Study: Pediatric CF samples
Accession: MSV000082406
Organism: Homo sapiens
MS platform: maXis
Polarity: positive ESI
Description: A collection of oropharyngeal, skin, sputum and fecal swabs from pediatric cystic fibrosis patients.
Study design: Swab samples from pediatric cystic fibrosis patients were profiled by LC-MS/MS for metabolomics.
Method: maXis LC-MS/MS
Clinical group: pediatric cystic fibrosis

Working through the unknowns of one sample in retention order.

{"id": 1, "parent_mz": 458.2374, "rt_sec": 336, "moz": [433.0946, 431.1552, 419.0287, 412.1681, 389.0890, 387.0727, 372.1017, 370.2140, 367.8628, 322.1651, 303.1369, 295.3541, 293.0957, 268.0552, 268.0232, 261.1926, 261.1046, 253.1475, 243.0796, 223.0382, 215.1056, 211.1204, 199.0628, 151.1138, 149.0585, 129.0686, 127.0746, 105.0334], "intensity": [63, 66, 64, 63, 110, 73, 76, 81, 83, 77, 70, 63, 63, 84, 63, 85, 79, 135, 70, 62, 79, 92, 93, 192, 1000, 113, 85, 196], "label": ["", "", "", "", "", "", "", "", "", "C17H24NO5+", "", "", "", "", "", "", "", "", "C18H11O+", "", "C14H15O2+", "", "", "", "C9H9O2+", "C10H9+", "C7H11O2+", "C7H5O+"]}
Call: Ion formula probably C22H36NO9+.

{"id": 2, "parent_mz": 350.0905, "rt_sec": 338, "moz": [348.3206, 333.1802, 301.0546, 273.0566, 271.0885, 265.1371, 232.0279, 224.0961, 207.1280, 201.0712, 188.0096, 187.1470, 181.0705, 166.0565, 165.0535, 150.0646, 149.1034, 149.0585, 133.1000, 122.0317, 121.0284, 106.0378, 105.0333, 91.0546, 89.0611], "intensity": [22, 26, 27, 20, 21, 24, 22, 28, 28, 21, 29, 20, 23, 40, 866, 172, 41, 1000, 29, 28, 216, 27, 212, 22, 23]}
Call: No annotation.

{"id": 3, "parent_mz": 478.3349, "rt_sec": 341, "moz": [419.0831, 359.0515, 357.2375, 337.2149, 331.2055, 316.9587, 316.2828, 298.2697, 293.0103, 282.1037, 280.2633, 270.3352, 269.1360, 257.0821, 245.0757, 236.9975, 235.1146, 234.0798, 233.1111, 233.0796, 233.0129, 232.1319, 189.0737, 149.0684, 145.0991, 135.1129, 125.0945, 119.0855], "intensity": [78, 74, 129, 89, 85, 73, 287, 256, 89, 78, 130, 83, 327, 80, 87, 99, 75, 205, 89, 1000, 111, 91, 78, 76, 149, 101, 83, 112], "label": ["", "", "", "", "", "", "C18H38NO3+", "", "", "", "C18H34NO+", "", "", "", "", "", "", "", "", "C13H13O4+", "", "C14H18NO2+", "", "", "", "", "", "C9H11+"]}
Call: Ion formula probably C24H48NO8+.

{"id": 4, "parent_mz": 755.3073, "rt_sec": 342, "moz": [755.3064, 697.2850, 696.2904, 695.2908, 636.2772, 635.2578, 618.3221, 576.2469, 575.2493, 570.2943, 515.2200, 505.5424, 483.2749, 456.2230, 455.2065, 373.1951, 327.1618, 313.1790, 269.1305, 262.8897, 259.1315, 255.1608, 253.1562, 249.1505, 211.1482, 195.1210, 193.1063, 149.1276], "intensity": [1000, 61, 145, 411, 63, 87, 26, 33, 90, 25, 29, 23, 23, 24, 70, 27, 22, 77, 26, 36, 36, 23, 81, 22, 49, 39, 25, 24], "label": ["C34H52NaO17+ precursor", "", "", "C34H47O15+ (loss of H5NaO2)", "C32H44O13+•", "", "", "", "C21H44NaO16+", "", "", "", "C29H39O6+", "", "C17H36NaO12+", "C29H25+", "", "C20H25O3+", "", "", "C16H19O3+", "", "C16H22NaO+", "", "C16H19+", "", "C8H17O5+", ""]}
Call: Ion formula probably C34H52NaO17+.

{"id": 5, "parent_mz": 750.3527, "rt_sec": 345, "moz": [695.2843, 635.2737, 613.2879, 575.2416, 558.8526, 553.2658, 491.0210, 445.2321, 433.2331, 374.2115, 373.2022, 357.2369, 337.0957, 314.1834, 313.1769, 254.1585, 253.1573, 235.1505, 221.1253, 211.1464, 195.1213, 183.1154, 175.1045, 164.9198, 155.1228, 143.0841, 131.0866, 95.0508], "intensity": [299, 157, 208, 170, 83, 132, 122, 106, 123, 122, 285, 77, 137, 180, 721, 114, 1000, 200, 73, 120, 182, 132, 73, 76, 76, 98, 164, 95], "label": ["", "C28H45NO15+•", "C33H43NO10+•", "", "", "", "", "", "", "C25H28NO2+", "C25H27NO2+•", "", "C9H21O13+", "", "", "", "C18H21O+", "", "", "C16H19+", "C8H19O5+", "C14H15+", "", "", "", "C11H11+", "", ""]}
Call: Ion formula probably C34H56NO17+. Another ion of the same compound would help confirm this.

{"id": 6, "parent_mz": 575.2233, "rt_sec": 349, "moz": [401.2223, 367.1365, 366.1472, 365.1354, 339.1096, 338.1072, 337.1022, 333.1964, 262.1098, 261.1082, 259.0932, 233.0738, 164.9200, 133.0838], "intensity": [22, 21, 70, 335, 26, 164, 1000, 40, 88, 600, 25, 27, 24, 26], "label": ["", "", "", "", "", "", "C18H18NaO5+", "", "", "C13H18NaO4+", "", "", "", ""]}
Call: Ion formula probably C31H36NaO9+.

{"id": 7, "parent_mz": 583.2484, "rt_sec": 349, "moz": [581.3306, 567.2933, 463.2660, 455.1617, 432.1454, 419.2538, 409.2107, 395.2021, 372.2085, 339.1093, 338.1048, 337.1022, 335.2093, 331.1069, 326.0439, 283.1771, 271.1227, 267.1514, 265.1807, 231.0878, 227.1384, 214.1142, 211.0989, 185.1569, 177.1311, 164.9128, 125.0962, 123.1178], "intensity": [23, 27, 22, 24, 26, 25, 35, 28, 27, 74, 174, 1000, 36, 25, 23, 35, 22, 110, 22, 26, 21, 29, 27, 25, 21, 24, 31, 24], "label": ["", "", "", "", "", "", "", "", "", "", "", "C18H18NaO5+", "", "", "", "", "", "", "", "", "", "", "", "", "", "", "", ""]}
Call: Ion formula probably C30H40NaO10+. This scan alone may not settle the call.

{"id": 8, "parent_mz": 343.1528, "rt_sec": 350, "moz": [267.0558, 243.1716, 240.0969, 234.8902, 219.0431, 217.1177, 210.0547, 209.0580, 197.0146, 193.0806, 173.0626, 167.0976, 164.0806, 163.0735, 160.9904, 156.0698, 155.0381, 154.0662, 153.0716, 147.0844, 124.0453, 119.0910, 111.0434, 106.0366, 105.0332, 98.9859, 89.0595, 77.0401], "intensity": [44, 35, 41, 32, 33, 50, 51, 264, 48, 32, 36, 30, 37, 295, 37, 35, 36, 42, 199, 64, 32, 49, 43, 138, 1000, 43, 34, 37], "label": ["", "", "", "", "", "", "", "C14H9O2+", "", "", "", "", "", "", "", "", "", "", "", "", "", "", "C6H7O2+", "", "C7H5O+", "", "", ""]}
Call: [M+H]+ of C20H22O5; a weak lead is Di(propylene glycol) dibenzoate, CC(COCC(C)OC(=O)c1ccccc1)OC(=O)c1ccccc1 or something close to it.
Structure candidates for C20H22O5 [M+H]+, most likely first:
Di(propylene glycol) dibenzoate, CC(COCC(C)OC(=O)c1ccccc1)OC(=O)c1ccccc1, p=34%
2-(2-benzoyloxypropoxy)propyl benzoate, CC(COC(=O)c1ccccc1)OCC(C)OC(=O)c1ccccc1, p=7%
none of these, p=59%

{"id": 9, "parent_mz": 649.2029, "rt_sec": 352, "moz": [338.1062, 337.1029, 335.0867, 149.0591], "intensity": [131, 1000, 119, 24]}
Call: Tentative formulas, best first: C36H34NaO10+, score 0.40.

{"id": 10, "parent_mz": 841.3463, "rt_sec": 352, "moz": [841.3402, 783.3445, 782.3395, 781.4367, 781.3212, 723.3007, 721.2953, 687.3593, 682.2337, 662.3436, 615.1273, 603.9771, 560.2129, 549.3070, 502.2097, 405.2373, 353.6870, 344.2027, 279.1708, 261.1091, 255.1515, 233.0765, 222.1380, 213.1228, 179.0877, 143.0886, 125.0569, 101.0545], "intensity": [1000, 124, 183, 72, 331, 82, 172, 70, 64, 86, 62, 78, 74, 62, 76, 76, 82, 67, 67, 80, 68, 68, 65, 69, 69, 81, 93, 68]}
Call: Ion formula probably C38H58NaO19+. This scan alone may not settle the call.

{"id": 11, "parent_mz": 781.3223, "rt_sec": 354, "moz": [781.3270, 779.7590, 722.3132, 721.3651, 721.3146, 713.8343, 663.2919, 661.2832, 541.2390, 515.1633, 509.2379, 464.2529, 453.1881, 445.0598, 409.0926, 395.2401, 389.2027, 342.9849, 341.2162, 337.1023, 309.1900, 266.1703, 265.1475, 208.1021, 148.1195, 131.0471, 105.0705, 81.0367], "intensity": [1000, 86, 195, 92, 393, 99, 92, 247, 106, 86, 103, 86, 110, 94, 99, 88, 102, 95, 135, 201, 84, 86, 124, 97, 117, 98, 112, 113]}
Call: Ion formula probably C36H54NaO17+. This scan alone may not settle the call.

{"id": 12, "parent_mz": 492.2207, "rt_sec": 354, "moz": [490.3494, 490.2541, 393.2238, 357.1961, 356.8514, 347.1844, 338.0983, 332.1680, 322.1400, 291.0640, 287.1531, 261.1118, 257.1028, 241.1021, 233.0830, 215.1340, 209.1334, 198.1424, 193.0987, 191.1052, 163.0740, 159.1145, 150.0610, 149.0598, 149.0201, 135.1150, 109.0984, 105.0325], "intensity": [48, 48, 47, 54, 53, 57, 50, 48, 50, 66, 51, 52, 48, 47, 51, 57, 82, 57, 57, 58, 50, 60, 191, 1000, 54, 53, 53, 208], "label": ["", "", "", "", "", "C20H27O5+", "", "C15H26NO7+", "", "", "", "C15H17O4+", "", "", "", "", "", "", "", "C12H15O2+", "C10H11O2+", "", "", "C9H9O2+", "", "", "", "C7H5O+"]}
Call: C25H34NO9+; most likely C25H30O9 as [M+NH4]+. No structure assigned. This scan alone may not settle the call.

{"id": 13, "parent_mz": 836.3886, "rt_sec": 355, "moz": [836.3917, 781.3201, 639.2952, 632.3208, 579.2707, 547.8978, 519.2547, 460.2409, 459.2411, 417.2249, 400.2121, 399.2144, 340.1946, 339.1955, 337.1074, 297.1822, 281.1547, 280.1790, 279.1718, 237.1551, 225.1275, 221.1345, 195.1169, 183.1175, 183.0817, 169.1057, 145.1002, 95.0499], "intensity": [155, 163, 355, 112, 203, 116, 140, 224, 306, 111, 188, 1000, 296, 985, 166, 217, 128, 181, 834, 168, 137, 285, 112, 137, 134, 133, 122, 134], "label": ["C38H62NO19+ precursor", "", "", "", "", "", "C28H39O9+", "", "C19H39O12+", "C24H33O6+", "C23H30NO5+", "C24H31O5+", "C14H30NO8+", "C22H27O3+", "C20H17O5+", "", "", "", "", "", "C16H17O+", "", "C15H15+", "", "", "", "C11H13+", ""]}
Call: Ion formula probably C38H62NO19+. Another ion of the same compound would help confirm this.

{"id": 14, "parent_mz": 332.1485, "rt_sec": 356, "moz": [229.0744, 215.0239, 177.0803, 150.0626, 149.0594, 106.0354, 105.0335], "intensity": [20, 23, 26, 107, 1000, 92, 897], "label": ["", "", "", "", "C9H9O2+ (*CCOC(=O)c1ccccc1)", "", "C7H5O+ benzoyl"]}
Call: [M+NH4]+ of C18H18O5: Diethylene glycol dibenzoate, O=C(OCCOCCOC(=O)c1ccccc1)c1ccccc1. Likely class: Benzene and substituted derivatives. This scan alone may not settle the call.
Structure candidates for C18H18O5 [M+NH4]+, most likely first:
Diethylene glycol dibenzoate, O=C(OCCOCCOC(=O)c1ccccc1)c1ccccc1, p=91%
none of these, p=9%

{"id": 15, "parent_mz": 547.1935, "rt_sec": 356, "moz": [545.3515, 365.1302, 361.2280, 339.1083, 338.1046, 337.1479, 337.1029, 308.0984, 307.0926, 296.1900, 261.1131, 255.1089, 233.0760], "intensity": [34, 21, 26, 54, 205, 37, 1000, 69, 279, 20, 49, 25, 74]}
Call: Tentative formulas, best first: C23H35N2O11S+, score 0.11.

{"id": 16, "parent_mz": 497.1766, "rt_sec": 358, "moz": [497.1761, 382.0975, 381.0922, 375.1403, 278.0683, 277.0678, 262.1131, 261.1077, 235.0787, 234.1018, 234.0788, 233.0775, 163.0777, 149.0577, 129.0522, 105.0356], "intensity": [1000, 91, 285, 28, 21, 160, 9, 42, 14, 9, 21, 430, 13, 9, 56, 16], "label": ["C25H30NaO9+ precursor", "", "C19H18NaO7+", "C18H24NaO7+", "", "C12H14NaO6+", "", "C13H18NaO4+", "", "", "", "C11H14NaO4+", "", "", "C4H10NaO3+", ""]}
Call: C25H30NaO9+; most likely C25H30O9 as [M+Na]+. No structure assigned.

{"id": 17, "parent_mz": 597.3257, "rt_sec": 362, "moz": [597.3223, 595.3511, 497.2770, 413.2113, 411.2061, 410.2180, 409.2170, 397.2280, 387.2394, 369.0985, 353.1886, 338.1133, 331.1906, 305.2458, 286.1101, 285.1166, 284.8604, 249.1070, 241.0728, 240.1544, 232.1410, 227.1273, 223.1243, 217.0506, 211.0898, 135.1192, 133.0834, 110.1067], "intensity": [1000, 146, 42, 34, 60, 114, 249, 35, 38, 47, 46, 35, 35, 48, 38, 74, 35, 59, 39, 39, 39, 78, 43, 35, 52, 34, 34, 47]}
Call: Ion formula probably C29H50NaO11+. This scan alone may not settle the call.

{"id": 18, "parent_mz": 715.1990, "rt_sec": 363, "moz": [713.2969, 653.2698, 370.0957, 369.0935, 367.1366, 366.1368, 366.0938, 365.1329, 339.1190, 247.0858, 235.0573, 219.0484, 218.0513, 217.0470, 171.0376, 149.0599, 117.0912, 105.0297, 97.1017], "intensity": [88, 25, 93, 787, 40, 163, 26, 213, 21, 23, 24, 36, 118, 1000, 21, 120, 29, 24, 21], "label": ["", "", "", "C18H18NaO7+", "", "", "", "", "", "", "", "", "", "C10H10NaO4+", "", "C9H9O2+", "", "", ""]}
Call: Ion formula probably C36H36NaO14+. This scan alone may not settle the call.

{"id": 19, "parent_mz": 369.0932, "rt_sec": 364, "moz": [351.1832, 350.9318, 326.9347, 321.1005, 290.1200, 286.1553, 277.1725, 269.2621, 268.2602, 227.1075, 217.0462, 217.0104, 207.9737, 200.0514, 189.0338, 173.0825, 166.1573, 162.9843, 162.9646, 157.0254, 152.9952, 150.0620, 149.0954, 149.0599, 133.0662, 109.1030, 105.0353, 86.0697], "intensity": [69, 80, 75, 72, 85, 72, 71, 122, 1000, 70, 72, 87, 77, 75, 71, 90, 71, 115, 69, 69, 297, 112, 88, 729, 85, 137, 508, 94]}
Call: Ion formula probably C18H18NaO7+. This scan alone may not settle the call. Much of the strong signal is not assigned to this ion.
